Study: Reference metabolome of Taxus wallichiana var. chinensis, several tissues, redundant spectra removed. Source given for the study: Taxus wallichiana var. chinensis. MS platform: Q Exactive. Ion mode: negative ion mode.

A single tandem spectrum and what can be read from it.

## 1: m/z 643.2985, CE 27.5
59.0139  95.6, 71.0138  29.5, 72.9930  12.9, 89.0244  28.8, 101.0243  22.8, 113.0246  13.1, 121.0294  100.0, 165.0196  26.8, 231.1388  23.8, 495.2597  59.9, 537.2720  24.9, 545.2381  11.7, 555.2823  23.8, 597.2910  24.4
Formula candidates: C31H47O14- 0.68; C32H43N4O10- 0.31. Under C31H47O14-: fragment formulas: 597.2910 C30H45O12-, 555.2823 C28H43O11-, 545.2381 C29H37O10-, 537.2720 C28H41O10-, 495.2597 C26H39O9-, 231.1388 C15H19O2-, 165.0196 C8H5O4-, 121.0294 C7H5O2-, 113.0246 C5H5O3-, 101.0243 C4H5O3-, 89.0244 C3H5O3-, 72.9930 C2HO3-, 71.0138 C3H3O2-, 59.0139 C2H3O2-. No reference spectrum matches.
